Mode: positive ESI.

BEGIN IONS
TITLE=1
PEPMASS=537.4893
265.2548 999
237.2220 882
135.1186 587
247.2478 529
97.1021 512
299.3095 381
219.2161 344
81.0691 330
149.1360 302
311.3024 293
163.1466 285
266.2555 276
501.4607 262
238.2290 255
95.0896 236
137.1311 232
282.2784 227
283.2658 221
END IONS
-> Composition C34H65O4+; not identified further. This scan alone may not settle the call. It comes off at 8.4 min.

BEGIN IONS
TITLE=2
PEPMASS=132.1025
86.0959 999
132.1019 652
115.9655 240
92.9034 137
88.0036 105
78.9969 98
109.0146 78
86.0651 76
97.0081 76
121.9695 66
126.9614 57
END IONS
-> Tentatively Leucine, CC(C)CC(N)C(=O)O or a related isomer (C6H13NO2, [M+H]+). Likely class: Carboxylic acids and derivatives. Confidence 0.50. It comes off at 8.6 min.
Annotated peaks: m/z 132.1019 C6H14NO2+ (precursor); m/z 86.0959 C5H12N+
Ranked candidates for C6H13NO2 [M+H]+: 50% Leucine, CC(C)CC(N)C(=O)O; 7% Isoleucine, CCC(C)C(N)C(=O)O; 43% other

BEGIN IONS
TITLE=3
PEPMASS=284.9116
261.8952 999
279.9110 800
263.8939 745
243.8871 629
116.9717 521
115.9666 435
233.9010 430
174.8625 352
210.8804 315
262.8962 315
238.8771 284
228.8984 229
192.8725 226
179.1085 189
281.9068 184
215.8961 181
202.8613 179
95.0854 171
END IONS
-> Likely inorganic or metal-containing ion. Confidence 0.65. It comes off at 8.6 min.

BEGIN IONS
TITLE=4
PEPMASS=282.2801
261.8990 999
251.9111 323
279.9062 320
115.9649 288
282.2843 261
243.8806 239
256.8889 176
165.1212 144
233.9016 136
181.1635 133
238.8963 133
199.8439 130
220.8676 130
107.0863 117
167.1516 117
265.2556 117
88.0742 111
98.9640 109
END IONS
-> Ion formula probably C18H36NO+. Much of the strong signal is not assigned to this ion. It comes off at 8.6 min.

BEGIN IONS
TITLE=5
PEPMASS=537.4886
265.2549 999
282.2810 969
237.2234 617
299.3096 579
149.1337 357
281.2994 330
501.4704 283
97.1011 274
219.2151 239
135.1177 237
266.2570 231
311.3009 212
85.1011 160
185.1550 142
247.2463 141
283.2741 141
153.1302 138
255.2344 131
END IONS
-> Composition C34H65O4+; not identified further. This scan alone may not settle the call. It comes off at 8.4 min.

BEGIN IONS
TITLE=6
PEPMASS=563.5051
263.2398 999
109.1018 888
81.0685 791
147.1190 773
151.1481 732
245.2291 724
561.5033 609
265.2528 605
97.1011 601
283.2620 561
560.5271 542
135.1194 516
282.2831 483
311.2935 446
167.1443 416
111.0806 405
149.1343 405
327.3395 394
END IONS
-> Ion formula probably C36H67O4+. It comes off at 8.6 min.

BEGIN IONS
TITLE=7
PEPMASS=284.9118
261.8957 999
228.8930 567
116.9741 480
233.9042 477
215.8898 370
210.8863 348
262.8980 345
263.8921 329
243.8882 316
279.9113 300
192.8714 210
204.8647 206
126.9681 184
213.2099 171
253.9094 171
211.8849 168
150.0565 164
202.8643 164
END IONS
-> Likely inorganic or metal-containing ion. Confidence 0.65. It comes off at 8.3 min.

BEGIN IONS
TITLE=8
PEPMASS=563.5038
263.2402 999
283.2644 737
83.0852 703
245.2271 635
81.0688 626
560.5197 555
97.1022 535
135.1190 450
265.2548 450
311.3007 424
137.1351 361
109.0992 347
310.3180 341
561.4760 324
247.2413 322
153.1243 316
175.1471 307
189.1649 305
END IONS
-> Composition C36H67O4+; not identified further. This scan alone may not settle the call. It comes off at 8.6 min.

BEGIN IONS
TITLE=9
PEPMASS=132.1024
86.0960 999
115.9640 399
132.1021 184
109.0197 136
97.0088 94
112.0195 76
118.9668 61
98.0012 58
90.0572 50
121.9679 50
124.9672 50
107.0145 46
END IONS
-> Tentatively Leucine, CC(C)CC(N)C(=O)O or a related isomer (C6H13NO2, [M+H]+). Likely class: Carboxylic acids and derivatives. Confidence 0.50. It comes off at 8.6 min.
Annotated peaks: m/z 132.1021 C6H14NO2+ (precursor); m/z 86.0960 C5H12N+
Ranked candidates for C6H13NO2 [M+H]+: 50% Leucine, CC(C)CC(N)C(=O)O; 7% Isoleucine, CCC(C)C(N)C(=O)O; 43% other

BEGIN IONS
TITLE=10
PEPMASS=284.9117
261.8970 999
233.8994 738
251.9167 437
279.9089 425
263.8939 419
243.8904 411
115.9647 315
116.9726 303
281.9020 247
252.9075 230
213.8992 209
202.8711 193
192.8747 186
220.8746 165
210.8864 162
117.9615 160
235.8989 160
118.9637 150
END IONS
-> Likely inorganic or metal-containing ion. Confidence 0.65. It comes off at 8.7 min.

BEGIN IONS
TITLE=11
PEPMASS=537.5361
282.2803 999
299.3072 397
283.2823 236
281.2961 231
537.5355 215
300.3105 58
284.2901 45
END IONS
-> Tentatively N-[2-(hexadecanoylamino)ethyl]hexadecanamide, CCCCCCCCCCCCCCCC(=O)NCCNC(=O)CCCCCCCCCCCCCCC or a related isomer (C34H68N2O2, [M+H]+). Likely class: Fatty Acyls. Confidence 0.68. It comes off at 8.6 min.
Annotated peaks: m/z 537.5355 C34H69N2O2+ (precursor); m/z 299.3072 C18H39N2O+; m/z 282.2803 C18H36NO+; m/z 281.2961 C18H37N2+
Ranked candidates for C34H68N2O2 [M+H]+: 68% N-[2-(hexadecanoylamino)ethyl]hexadecanamide, CCCCCCCCCCCCCCCC(=O)NCCNC(=O)CCCCCCCCCCCCCCC; 32% other

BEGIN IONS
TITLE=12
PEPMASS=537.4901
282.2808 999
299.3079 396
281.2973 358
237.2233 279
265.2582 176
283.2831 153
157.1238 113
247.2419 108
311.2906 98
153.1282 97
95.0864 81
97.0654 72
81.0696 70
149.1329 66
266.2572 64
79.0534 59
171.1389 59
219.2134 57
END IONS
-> Composition C34H65O4+; not identified further. This scan alone may not settle the call. Much of the strong signal is not assigned to this ion. It comes off at 8.4 min.

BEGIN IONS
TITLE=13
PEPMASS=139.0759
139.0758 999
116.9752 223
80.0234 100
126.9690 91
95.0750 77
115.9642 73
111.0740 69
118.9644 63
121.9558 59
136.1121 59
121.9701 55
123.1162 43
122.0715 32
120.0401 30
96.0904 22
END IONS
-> Ion formula probably C8H11O2+. It comes off at 8.6 min.

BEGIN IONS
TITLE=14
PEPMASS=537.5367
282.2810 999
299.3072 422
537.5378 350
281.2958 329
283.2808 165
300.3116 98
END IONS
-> Composition C34H69N2O2+; not identified further. This scan alone may not settle the call. It comes off at 8.6 min.

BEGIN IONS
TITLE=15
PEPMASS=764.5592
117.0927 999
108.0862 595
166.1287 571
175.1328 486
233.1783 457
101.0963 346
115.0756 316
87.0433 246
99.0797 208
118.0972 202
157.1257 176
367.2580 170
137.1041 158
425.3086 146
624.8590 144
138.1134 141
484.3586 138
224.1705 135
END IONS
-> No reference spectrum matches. Formula: undetermined. Small ions: 115.0756 C6H11O2+, 101.0963 C6H13O+. It comes off at 8.5 min.

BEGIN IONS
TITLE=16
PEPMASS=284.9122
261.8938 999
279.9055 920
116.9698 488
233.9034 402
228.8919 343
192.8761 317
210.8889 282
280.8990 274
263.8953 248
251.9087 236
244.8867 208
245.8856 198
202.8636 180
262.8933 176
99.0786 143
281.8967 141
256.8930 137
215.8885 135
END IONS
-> Likely inorganic or metal-containing ion. Confidence 0.65. It comes off at 8.6 min.

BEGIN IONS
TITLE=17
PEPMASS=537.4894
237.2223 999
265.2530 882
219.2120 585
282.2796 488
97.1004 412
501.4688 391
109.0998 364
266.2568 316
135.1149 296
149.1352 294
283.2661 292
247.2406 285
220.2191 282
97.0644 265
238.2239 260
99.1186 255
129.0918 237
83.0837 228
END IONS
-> Composition C34H65O4+; not identified further. Likely class: Fatty Acyls. This scan alone may not settle the call. Confidence 0.96. It comes off at 8.4 min.
Annotated peaks: m/z 501.4688 C34H61O2+; m/z 265.2530 C18H33O+; m/z 237.2223 C16H29O+; m/z 219.2120 C16H27+; m/z 129.0918 C7H13O2+; m/z 97.1004 C7H13+; m/z 97.0644 C6H9O+

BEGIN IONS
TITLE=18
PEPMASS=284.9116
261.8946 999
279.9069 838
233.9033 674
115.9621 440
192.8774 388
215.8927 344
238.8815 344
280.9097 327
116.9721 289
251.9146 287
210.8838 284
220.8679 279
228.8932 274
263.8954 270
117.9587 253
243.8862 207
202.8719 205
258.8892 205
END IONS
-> Likely inorganic or metal-containing ion. Confidence 0.65. It comes off at 8.7 min.

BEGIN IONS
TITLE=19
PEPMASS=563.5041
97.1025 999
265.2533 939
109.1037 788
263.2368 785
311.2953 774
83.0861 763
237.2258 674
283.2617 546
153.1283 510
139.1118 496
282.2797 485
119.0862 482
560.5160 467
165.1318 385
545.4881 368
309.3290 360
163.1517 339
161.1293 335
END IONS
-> Composition C36H67O4+; not identified further. This scan alone may not settle the call. It comes off at 8.5 min.

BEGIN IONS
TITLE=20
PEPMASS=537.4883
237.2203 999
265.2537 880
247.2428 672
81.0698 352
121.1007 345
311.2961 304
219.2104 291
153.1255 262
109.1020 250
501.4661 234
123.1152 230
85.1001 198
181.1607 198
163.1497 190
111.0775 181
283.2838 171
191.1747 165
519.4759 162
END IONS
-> Composition C34H65O4+; not identified further. It comes off at 8.4 min.

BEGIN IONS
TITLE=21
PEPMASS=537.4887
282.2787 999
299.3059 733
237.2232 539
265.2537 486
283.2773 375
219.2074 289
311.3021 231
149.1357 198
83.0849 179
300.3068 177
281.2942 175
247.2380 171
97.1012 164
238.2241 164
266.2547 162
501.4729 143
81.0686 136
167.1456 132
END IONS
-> Composition C34H65O4+; not identified further. Much of the strong signal is not assigned to this ion. It comes off at 8.4 min.

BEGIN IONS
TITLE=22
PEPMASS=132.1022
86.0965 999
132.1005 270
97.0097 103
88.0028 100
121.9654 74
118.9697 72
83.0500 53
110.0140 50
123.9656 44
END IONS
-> Tentatively Leucine, CC(C)CC(N)C(=O)O or a related isomer (C6H13NO2, [M+H]+). Likely class: Carboxylic acids and derivatives. Confidence 0.68. It comes off at 8.6 min.
Annotated peaks: m/z 132.1005 C6H14NO2+ (precursor); m/z 86.0965 C5H12N+; m/z 83.0500 C5H7O+
Ranked candidates for C6H13NO2 [M+H]+: 68% Leucine, CC(C)CC(N)C(=O)O; 6% Isoleucine, CCC(C)C(N)C(=O)O; 26% other

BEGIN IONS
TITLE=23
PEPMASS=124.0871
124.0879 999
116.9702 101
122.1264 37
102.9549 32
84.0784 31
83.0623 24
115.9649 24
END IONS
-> Likely inorganic or metal-containing ion. Confidence 0.80. It comes off at 8.5 min.

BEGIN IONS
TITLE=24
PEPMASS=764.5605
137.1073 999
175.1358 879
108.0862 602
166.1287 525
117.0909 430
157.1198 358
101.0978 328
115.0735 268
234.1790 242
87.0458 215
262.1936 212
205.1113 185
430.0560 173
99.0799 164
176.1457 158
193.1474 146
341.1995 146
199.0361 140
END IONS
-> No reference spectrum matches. Formula: undetermined. Small ions: 137.1073 C8H13N2+, 117.0909 C6H13O2+. It comes off at 8.5 min.

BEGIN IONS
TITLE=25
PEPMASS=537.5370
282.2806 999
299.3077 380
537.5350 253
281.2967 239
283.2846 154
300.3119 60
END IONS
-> Composition C34H69N2O2+; not identified further. It comes off at 8.6 min.

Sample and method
Organism: Homo sapiens
Acquired on: maXis
Extract: 90% ethanol
Treatment: antibiotic use: <1 week
Cesarean delivery: No
Material: stool
Clinical group: rotavirus vaccine non-responder
Data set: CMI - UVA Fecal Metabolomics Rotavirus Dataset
